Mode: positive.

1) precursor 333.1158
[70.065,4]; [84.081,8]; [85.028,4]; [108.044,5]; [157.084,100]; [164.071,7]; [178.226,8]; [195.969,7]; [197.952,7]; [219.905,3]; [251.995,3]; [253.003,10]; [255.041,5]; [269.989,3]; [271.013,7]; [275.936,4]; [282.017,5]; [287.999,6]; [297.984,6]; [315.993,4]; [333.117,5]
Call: Ion C12H22NaO9+, likely [M+Na]+ of C12H22O9; structure open. Confidence 0.82. Collision energy 40.
Peak formulas, by exact mass: 333.117: C12H22NaO9+ precursor | 157.084: C6H14NaO3+

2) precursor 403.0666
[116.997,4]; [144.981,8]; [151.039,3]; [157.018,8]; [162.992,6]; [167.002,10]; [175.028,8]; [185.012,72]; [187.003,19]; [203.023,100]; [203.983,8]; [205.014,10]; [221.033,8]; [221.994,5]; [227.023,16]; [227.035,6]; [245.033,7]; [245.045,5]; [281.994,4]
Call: Reads as metal adduct ion. Confidence 0.52. Collision energy 40.

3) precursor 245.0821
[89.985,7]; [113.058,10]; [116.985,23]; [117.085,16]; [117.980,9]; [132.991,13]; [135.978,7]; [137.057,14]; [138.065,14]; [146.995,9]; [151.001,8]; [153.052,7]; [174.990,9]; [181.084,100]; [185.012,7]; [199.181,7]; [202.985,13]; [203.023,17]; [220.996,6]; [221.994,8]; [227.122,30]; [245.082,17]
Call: Ion C9H18NaO4S+, likely [M+Na]+ of C9H18O4S; structure open. A better scan would help confirm this. Confidence 0.79. Collision energy 30.
Candidates for C9H18O4S [M+Na]+, with the chance of each: C[S+]([O-])CCC(O)CCCCC(=O)O (in silico) 6% | CC(=CCOS(C)=O)C(O)CC(C)O 5% | other 89%
Peak formulas, by exact mass: 245.082: C9H18NaO4S+ precursor | 181.084: C8H14NaO3+ (loss of CH4OS) | 153.052: C6H10NaO3+ (loss of C3H8OS) | 137.057: C6H10NaO2+ | 113.058: C4H10NaO2+

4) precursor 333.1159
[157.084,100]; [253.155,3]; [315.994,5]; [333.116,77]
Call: Ion C12H22NaO9+, likely [M+Na]+ of C12H22O9; structure open. Confidence 0.85. Collision energy 20.
Peak formulas, by exact mass: 333.116: C12H22NaO9+ precursor | 157.084: C6H14NaO3+

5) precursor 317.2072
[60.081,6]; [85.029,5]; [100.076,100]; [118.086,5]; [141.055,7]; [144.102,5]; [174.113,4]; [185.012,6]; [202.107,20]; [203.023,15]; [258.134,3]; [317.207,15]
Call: Tentative composition C15H29N2O5+. Confidence 0.70. Collision energy 30.
Candidates for C15H28N2O5 [M+H]+, with the chance of each: CCC(=O)NCCCCC(=O)OC(CC(=O)[O-])C[N+](C)(C)C (in silico) 12% | other 88%
Peak formulas, by exact mass: 317.207: C15H29N2O5+ precursor | 202.107: C9H16NO4+ | 174.113: C8H16NO3+ | 144.102: C7H14NO2+ | 141.055: C7H9O3+ | 118.086: C5H12NO2+ | 100.076: C5H10NO+ | 85.029: C4H5O2+ | 60.081: C3H10N+

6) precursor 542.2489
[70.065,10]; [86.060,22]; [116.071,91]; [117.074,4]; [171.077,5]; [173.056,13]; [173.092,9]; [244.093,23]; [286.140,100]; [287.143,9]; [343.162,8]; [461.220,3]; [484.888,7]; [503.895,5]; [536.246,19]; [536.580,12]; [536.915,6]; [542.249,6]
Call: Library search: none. Formula: undetermined. By mass alone: 173.092 C7H13N2O3+, 173.056 C6H9N2O4+, 171.077 C7H11N2O3+, 116.071 C5H10NO2+, 86.060 C4H8NO+, 70.065 C4H8N+. Collision energy 15.

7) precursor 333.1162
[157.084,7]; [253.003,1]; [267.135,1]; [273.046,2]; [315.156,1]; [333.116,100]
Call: Tentative composition C12H22NaO9+. Confidence 0.64. Collision energy 10.
Peak formulas, by exact mass: 333.116: C12H22NaO9+ precursor | 157.084: C6H14NaO3+

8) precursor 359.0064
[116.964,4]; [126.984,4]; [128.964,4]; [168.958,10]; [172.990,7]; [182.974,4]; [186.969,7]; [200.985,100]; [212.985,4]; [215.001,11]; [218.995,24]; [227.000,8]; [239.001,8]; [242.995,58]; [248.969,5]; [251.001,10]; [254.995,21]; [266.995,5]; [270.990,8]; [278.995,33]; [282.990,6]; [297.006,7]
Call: Likely iron adduct ion: FeC12H15O9+. Confidence 0.88. Collision energy 30.

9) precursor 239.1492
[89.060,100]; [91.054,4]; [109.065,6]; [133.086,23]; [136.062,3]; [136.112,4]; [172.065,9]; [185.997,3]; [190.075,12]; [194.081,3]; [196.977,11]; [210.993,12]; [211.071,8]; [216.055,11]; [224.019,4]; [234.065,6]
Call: [M+H]+ of C10H22O6; a weak lead is pentaethylene glycol, OCCOCCOCCOCCOCCO or something close to it. Confidence 0.57. Collision energy 25.
Candidates for C10H22O6 [M+H]+, with the chance of each: pentaethylene glycol, OCCOCCOCCOCCOCCO 43% | other 57%
Peak formulas, by exact mass: 133.086: C6H13O3+ | 109.065: C7H9O+ | 91.054: C7H7+ | 89.060: C4H9O2+

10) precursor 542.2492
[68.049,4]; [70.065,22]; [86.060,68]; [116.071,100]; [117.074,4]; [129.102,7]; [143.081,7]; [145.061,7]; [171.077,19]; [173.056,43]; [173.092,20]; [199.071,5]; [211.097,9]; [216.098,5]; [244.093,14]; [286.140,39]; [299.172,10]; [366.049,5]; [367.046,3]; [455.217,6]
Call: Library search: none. Formula: undetermined. By mass alone: 173.092 C7H13N2O3+, 173.056 C6H9N2O4+, 171.077 C7H11N2O3+, 145.061 C5H9N2O3+, 143.081 C6H11N2O2+, 129.102 C6H13N2O+, 116.071 C5H10NO2+, 86.060 C4H8NO+, 70.065 C4H8N+. Commonly read as 70.065 (proline immonium), though other structures fit. Collision energy 30.

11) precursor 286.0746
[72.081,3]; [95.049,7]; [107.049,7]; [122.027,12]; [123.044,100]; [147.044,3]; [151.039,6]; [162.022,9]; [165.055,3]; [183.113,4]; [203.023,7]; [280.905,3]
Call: [M+H]+ of C12H15NO5S; a weak lead is O=C(O)C(CS)NC(Cc1ccc(O)cc1)C(=O)O or something close to it. Confidence 0.61. Collision energy 30.
Candidates for C12H15NO5S [M+H]+, with the chance of each: O=C(O)C(CS)NC(Cc1ccc(O)cc1)C(=O)O 35% | NC(CSC(CC(=O)O)c1ccc(O)cc1)C(=O)O (in silico) 4% | other 61%
Peak formulas, by exact mass: 162.022: C5H8NO3S+ | 151.039: C8H7O3+ | 123.044: C7H7O2+ | 122.027: C3H8NO2S+ | 107.049: C7H7O+ | 95.049: C6H7O+

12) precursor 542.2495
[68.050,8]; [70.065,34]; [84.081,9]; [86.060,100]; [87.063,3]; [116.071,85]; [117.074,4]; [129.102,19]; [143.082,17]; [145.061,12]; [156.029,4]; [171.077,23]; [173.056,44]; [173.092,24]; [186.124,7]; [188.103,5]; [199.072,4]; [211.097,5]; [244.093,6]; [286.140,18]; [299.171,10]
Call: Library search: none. Formula: undetermined. By mass alone: 173.092 C7H13N2O3+, 173.056 C6H9N2O4+, 171.077 C7H11N2O3+, 145.061 C5H9N2O3+, 143.082 C6H11N2O2+, 129.102 C6H13N2O+, 116.071 C5H10NO2+, 86.060 C4H8NO+, 84.081 C5H10N+, 70.065 C4H8N+, 68.050 C4H6N+. Commonly read as 70.065 (proline immonium), though other structures fit. Collision energy 40.

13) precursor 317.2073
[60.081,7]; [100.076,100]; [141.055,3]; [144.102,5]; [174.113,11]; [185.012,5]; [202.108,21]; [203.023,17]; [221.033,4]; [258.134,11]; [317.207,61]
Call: Ion C15H29N2O5+, likely [M+H]+ of C15H28N2O5; structure open. Confidence 0.73. Collision energy 25.
Peak formulas, by exact mass: 317.207: C15H29N2O5+ precursor | 258.134: C12H20NO5+ (loss of C3H9N) | 202.108: C9H16NO4+ | 174.113: C8H16NO3+ | 144.102: C7H14NO2+ | 100.076: C5H10NO+ | 60.081: C3H10N+

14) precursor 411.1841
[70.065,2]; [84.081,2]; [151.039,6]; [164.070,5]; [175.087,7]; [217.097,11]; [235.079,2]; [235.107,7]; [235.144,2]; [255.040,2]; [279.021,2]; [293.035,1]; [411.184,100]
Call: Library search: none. Formula: undetermined. By mass alone: 84.081 C5H10N+, 70.065 C4H8N+. Commonly read as 84.081 (lysine or pipecolate immonium), 70.065 (proline immonium), though other structures fit. Collision energy 50.

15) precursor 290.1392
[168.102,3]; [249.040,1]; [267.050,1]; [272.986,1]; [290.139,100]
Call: Ion C16H20NO4+, likely [M+H]+ of C16H19NO4; structure open. Class: Benzene and substituted derivatives. Confidence 0.84. Collision energy 10.
Candidates for C16H19NO4 [M+H]+, with the chance of each: Benzoylecgonine, CN1C2CCC1C(C(=O)O)C(OC(=O)c1ccccc1)C2 32% | Norcocaine, COC(=O)C1C2CCC(CC1OC(=O)c1ccccc1)N2 14% | other 54%
Peak formulas, by exact mass: 290.139: C16H20NO4+ precursor | 168.102: C9H14NO2+

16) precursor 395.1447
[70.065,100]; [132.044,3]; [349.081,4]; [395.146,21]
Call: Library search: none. Tentative formulas, best first: C18H23N2O8+ (score 0.22, explains 71%). By mass alone: 70.065 C4H8N+. Commonly read as 70.065 (proline immonium), though other structures fit. Collision energy 20.

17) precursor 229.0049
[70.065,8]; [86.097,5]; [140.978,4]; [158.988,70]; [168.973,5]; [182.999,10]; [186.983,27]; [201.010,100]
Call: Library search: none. Formula: undetermined. Losses from the precursor: CO to 201.010. Collision energy 20.

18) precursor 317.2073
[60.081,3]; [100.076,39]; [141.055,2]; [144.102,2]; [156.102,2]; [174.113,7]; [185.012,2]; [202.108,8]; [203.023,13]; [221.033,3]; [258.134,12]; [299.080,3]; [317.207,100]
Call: Ion C15H29N2O5+, likely [M+H]+ of C15H28N2O5; structure open. Confidence 0.73. Collision energy 20.
Peak formulas, by exact mass: 317.207: C15H29N2O5+ precursor | 258.134: C12H20NO5+ (loss of C3H9N) | 202.108: C9H16NO4+ | 174.113: C8H16NO3+ | 156.102: C8H14NO2+ | 144.102: C7H14NO2+ | 141.055: C7H9O3+ | 100.076: C5H10NO+ | 60.081: C3H10N+

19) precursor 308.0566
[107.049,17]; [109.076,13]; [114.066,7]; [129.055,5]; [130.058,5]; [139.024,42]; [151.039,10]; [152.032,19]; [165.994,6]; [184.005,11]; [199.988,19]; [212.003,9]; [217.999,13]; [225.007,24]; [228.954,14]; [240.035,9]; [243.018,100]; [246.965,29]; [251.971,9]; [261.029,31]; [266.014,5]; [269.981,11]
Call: Ion C12H15NNaO5S+, likely [M+Na]+ of C12H15NO5S; structure open. Class: Carboxylic acids and derivatives. A better scan would help confirm this. Confidence 0.92. Collision energy 40.
Candidates for C12H15NO5S [M+Na]+, with the chance of each: CC(=O)NC(C[S+]([O-])Cc1ccccc1O)C(=O)O (in silico) 6% | CC(=O)NC(CS(=O)Cc1cccc(O)c1)C(=O)O 6% | other 88%
Peak formulas, by exact mass: 225.007: C7H8NNaO4S+• | 184.005: C5H7NNaO3S+ | 165.994: C5H5NNaO2S+ | 152.032: C5H7NNaO3+ | 151.039: C8H7O3+ | 129.055: C6H9O3+ | 107.049: C7H7O+

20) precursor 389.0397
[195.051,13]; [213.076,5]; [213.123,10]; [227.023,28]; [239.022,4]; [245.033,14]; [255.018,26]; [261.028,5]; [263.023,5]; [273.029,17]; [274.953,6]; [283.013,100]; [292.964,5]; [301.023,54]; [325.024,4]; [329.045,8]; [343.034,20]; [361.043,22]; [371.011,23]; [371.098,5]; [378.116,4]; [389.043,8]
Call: Reads as metal adduct ion. A better scan would help confirm this. Confidence 0.77. Collision energy 15.

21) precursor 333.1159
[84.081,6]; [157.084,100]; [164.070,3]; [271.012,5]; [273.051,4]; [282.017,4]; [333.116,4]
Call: Ion C12H22NaO9+, likely [M+Na]+ of C12H22O9; structure open. Confidence 0.83. Collision energy 40.
Peak formulas, by exact mass: 333.116: C12H22NaO9+ precursor | 157.084: C6H14NaO3+

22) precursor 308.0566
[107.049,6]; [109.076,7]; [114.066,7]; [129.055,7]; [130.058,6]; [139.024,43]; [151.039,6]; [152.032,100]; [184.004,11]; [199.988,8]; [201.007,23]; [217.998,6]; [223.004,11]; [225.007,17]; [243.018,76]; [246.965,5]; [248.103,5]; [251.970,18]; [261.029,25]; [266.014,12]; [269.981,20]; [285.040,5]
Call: Ion C12H15NNaO5S+, likely [M+Na]+ of C12H15NO5S; structure open. A better scan would help confirm this. Confidence 0.92. Collision energy 30.
Candidates for C12H15NO5S [M+Na]+, with the chance of each: CC(=O)NC(C[S+]([O-])Cc1ccccc1O)C(=O)O (in silico) 6% | CC(=O)NC(CS(=O)Cc1cccc(O)c1)C(=O)O 6% | other 88%
Peak formulas, by exact mass: 225.007: C7H8NNaO4S+• | 223.004: C8H8NaO4S+ (loss of C4H7NO) | 184.004: C5H7NNaO3S+ | 152.032: C5H7NNaO3+ | 151.039: C8H7O3+ | 129.055: C6H9O3+ | 107.049: C7H7O+

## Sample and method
Organism listed for the study: Homo sapiens
Project: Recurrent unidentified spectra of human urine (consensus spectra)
